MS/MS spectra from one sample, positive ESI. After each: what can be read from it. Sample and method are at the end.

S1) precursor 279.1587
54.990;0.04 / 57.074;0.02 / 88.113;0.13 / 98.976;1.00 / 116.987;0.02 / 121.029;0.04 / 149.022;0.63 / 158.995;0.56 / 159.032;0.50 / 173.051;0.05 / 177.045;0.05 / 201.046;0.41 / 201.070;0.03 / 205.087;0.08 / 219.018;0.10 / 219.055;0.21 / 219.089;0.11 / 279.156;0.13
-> Ion formula probably C16H23O4+. May be an in-source fragment. Some main peaks are unassigned, so the spectrum may be mixed. tR 3.4 min.

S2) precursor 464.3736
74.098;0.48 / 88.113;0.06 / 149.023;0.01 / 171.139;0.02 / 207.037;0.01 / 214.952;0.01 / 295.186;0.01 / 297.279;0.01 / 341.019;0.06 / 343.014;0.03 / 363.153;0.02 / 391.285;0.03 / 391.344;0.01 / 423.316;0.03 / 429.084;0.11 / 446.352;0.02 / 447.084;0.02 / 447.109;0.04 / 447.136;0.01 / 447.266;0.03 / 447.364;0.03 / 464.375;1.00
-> Ion formula probably C28H50NO4+. A better scan would help confirm this. tR 3.5 min.

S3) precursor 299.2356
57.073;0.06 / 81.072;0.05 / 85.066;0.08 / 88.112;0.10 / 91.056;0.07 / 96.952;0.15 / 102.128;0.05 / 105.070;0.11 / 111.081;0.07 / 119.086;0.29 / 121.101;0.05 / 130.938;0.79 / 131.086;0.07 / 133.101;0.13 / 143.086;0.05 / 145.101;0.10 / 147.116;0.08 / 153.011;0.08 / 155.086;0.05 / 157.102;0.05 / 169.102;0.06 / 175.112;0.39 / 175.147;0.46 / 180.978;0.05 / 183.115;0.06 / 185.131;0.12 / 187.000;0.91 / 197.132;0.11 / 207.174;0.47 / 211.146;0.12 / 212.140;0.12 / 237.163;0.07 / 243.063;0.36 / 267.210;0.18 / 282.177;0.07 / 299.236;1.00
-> Ion formula probably C21H31O+. The call may need more than this one scan. tR 3.7 min.

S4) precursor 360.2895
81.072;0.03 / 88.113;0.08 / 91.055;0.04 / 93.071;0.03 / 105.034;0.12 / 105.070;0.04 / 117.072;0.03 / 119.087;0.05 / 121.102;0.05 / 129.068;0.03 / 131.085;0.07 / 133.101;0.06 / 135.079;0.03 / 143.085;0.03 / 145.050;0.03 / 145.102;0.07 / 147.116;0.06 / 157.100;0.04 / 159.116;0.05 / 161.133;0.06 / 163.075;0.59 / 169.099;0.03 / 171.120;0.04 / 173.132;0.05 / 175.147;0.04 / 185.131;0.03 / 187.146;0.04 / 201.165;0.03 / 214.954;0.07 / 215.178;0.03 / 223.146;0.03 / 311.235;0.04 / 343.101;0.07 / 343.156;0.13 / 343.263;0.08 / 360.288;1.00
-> Ion formula probably C23H38NO2+. A better scan would help confirm this. tR 3.7 min.
Peaks: m/z 360.288 precursor | m/z 343.263 C23H35O2+ (loss of NH3) | m/z 201.165 C15H21+ (loss of C8H17NO2) | m/z 173.132 C13H17+ (loss of C10H21NO2) | m/z 163.075 C10H11O2+ (loss of C13H27N) | m/z 161.133 C12H17+ (loss of C11H21NO2) | m/z 157.100 C12H13+ | m/z 147.116 C11H15+ | m/z 145.102 C11H13+ | m/z 143.085 C11H11+ | m/z 135.079 C9H11O+ | m/z 133.101 C10H13+ | m/z 131.085 C10H11+ | m/z 121.102 C9H13+ | m/z 105.070 C8H9+ | m/z 105.034 C7H5O+ | m/z 93.071 C7H9+ | m/z 88.113 C5H14N+

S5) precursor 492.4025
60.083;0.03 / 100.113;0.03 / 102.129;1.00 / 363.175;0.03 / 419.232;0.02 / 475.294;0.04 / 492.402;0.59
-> Ion formula probably C30H54NO4+. A better scan would help confirm this. tR 3.8 min.

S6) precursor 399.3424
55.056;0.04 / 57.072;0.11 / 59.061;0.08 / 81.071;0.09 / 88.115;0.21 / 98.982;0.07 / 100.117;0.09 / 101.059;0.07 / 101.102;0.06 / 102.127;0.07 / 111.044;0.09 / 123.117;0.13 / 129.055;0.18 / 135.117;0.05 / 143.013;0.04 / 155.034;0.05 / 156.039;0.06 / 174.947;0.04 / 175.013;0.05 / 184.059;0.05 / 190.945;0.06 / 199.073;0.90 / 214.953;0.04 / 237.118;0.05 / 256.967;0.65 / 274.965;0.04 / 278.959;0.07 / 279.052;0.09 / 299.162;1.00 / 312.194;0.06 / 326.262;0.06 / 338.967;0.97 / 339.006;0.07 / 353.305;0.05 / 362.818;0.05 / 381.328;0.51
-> Low-mass fragments fit 129.055 C6H9O3+, 123.117 C9H15+, 102.127 C6H16N+, 59.061 C2H7N2+. tR 3.8 min.

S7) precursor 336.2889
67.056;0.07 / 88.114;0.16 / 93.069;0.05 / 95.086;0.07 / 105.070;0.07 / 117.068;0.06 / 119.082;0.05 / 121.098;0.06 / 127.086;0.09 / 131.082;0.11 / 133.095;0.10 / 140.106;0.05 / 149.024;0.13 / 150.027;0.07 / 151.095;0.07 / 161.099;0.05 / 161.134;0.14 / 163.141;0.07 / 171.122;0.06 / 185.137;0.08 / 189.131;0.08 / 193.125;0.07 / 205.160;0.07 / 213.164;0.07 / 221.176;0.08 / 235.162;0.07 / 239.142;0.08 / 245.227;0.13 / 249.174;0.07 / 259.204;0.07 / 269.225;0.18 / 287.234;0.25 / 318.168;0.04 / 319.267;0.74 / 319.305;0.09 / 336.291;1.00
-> Composition C21H38NO2+; not identified further. tR 4.0 min.

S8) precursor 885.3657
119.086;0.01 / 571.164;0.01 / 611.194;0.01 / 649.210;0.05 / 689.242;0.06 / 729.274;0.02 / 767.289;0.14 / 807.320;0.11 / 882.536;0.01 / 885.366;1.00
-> Losses from the precursor: C6H6 to 807.320. Low-mass fragments fit 119.086 C9H11+. tR 4.1 min.

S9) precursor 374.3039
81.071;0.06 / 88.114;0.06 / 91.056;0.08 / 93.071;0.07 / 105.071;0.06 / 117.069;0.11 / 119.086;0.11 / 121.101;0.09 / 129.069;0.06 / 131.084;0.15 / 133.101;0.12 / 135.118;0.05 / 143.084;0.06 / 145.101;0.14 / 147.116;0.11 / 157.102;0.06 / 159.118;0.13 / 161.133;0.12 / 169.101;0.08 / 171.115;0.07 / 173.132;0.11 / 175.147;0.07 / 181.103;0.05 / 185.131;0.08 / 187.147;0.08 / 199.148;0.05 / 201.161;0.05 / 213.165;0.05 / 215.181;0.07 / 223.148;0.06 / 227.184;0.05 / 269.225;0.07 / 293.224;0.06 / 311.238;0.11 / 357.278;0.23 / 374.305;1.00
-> Ion formula probably C24H40NO2+. tR 4.2 min.
Peaks: m/z 374.305 precursor | m/z 357.278 C24H37O2+ (loss of NH3) | m/z 311.238 C22H31O+ (loss of C2H9NO) | m/z 269.225 C20H29+ (loss of C4H11NO2) | m/z 199.148 C15H19+ (loss of C9H21NO2) | m/z 187.147 C14H19+ (loss of C10H21NO2) | m/z 175.147 C13H19+ (loss of C11H21NO2) | m/z 173.132 C13H17+ | m/z 169.101 C13H13+ | m/z 161.133 C12H17+ | m/z 159.118 C12H15+ | m/z 157.102 C12H13+ | m/z 147.116 C11H15+ | m/z 145.101 C11H13+ | m/z 133.101 C10H13+ | m/z 129.069 C10H9+ | m/z 121.101 C9H13+ | m/z 119.086 C9H11+ | m/z 117.069 C9H9+ | m/z 105.071 C8H9+ | m/z 81.071 C6H9+

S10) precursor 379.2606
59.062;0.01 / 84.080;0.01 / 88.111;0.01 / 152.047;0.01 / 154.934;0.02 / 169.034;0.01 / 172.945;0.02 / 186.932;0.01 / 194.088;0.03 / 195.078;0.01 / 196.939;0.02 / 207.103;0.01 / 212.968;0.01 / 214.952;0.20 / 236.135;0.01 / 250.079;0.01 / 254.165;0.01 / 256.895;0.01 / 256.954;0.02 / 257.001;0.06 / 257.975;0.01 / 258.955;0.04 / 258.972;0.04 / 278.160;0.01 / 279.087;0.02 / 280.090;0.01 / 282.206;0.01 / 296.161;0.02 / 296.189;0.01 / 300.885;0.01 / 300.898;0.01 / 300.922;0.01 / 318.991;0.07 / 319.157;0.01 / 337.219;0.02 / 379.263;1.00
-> Ion formula probably C24H36NaO2+. This ion alone may not settle the call. tR 4.2 min.

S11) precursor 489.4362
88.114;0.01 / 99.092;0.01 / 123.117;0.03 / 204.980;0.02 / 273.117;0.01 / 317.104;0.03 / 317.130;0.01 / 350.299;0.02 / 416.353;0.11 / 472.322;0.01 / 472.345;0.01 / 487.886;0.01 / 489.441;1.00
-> Low-mass fragments fit 123.117 C9H15+, 99.092 C5H11N2+. tR 4.3 min.

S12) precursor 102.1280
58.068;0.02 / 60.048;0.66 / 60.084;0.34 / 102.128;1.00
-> Ion formula probably C6H16N+. tR 4.3 min.

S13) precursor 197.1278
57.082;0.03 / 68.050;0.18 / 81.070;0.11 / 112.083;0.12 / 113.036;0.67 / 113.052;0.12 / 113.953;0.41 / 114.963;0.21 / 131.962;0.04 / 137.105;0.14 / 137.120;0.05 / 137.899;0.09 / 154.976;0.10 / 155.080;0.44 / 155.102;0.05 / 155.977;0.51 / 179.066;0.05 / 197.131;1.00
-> Low-mass fragments fit 81.070 C6H9+, 68.050 C4H6N+. tR 4.3 min.

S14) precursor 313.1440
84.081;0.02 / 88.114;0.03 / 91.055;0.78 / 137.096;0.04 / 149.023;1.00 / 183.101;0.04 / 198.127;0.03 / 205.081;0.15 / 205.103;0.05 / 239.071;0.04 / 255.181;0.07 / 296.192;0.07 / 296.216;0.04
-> [M+H]+ of C19H20O4; probably Benzyl butyl phthalate, CCCCOC(=O)c1ccccc1C(=O)OCc1ccccc1 or a near isomer. tR 4.3 min.
Peaks: m/z 183.101 C10H15O3+ (loss of C9H6O) | m/z 149.023 C8H5O3+ (loss of C11H16O) | m/z 91.055 C7H7+
Possible structures for C19H20O4 [M+H]+ (probability): Benzyl butyl phthalate, CCCCOC(=O)c1ccccc1C(=O)OCc1ccccc1: 0.44 | not listed: 0.56

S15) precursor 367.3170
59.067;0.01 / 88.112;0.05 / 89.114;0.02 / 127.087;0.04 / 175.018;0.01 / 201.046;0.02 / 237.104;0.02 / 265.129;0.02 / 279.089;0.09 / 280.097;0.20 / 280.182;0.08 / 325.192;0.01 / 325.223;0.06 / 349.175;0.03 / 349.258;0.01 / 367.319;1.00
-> Low-mass fragments fit 127.087 C6H11N2O+, 88.112 C5H14N+. tR 4.3 min.

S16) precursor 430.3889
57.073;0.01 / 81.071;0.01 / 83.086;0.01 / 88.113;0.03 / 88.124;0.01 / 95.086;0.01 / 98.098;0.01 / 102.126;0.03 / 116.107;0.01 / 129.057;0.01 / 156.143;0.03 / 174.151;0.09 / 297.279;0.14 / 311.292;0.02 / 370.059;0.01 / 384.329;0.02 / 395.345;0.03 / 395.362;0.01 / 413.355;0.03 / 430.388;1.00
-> Ion formula probably C25H52NO4+. A better scan would help confirm this. tR 4.3 min.

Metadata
Organism or sample type: Mus musculus
Study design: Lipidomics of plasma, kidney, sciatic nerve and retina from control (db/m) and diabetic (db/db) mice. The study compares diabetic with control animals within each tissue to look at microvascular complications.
This injection: health: diabetic; material: retina; genotype: db/db; enos background: +/+
Project: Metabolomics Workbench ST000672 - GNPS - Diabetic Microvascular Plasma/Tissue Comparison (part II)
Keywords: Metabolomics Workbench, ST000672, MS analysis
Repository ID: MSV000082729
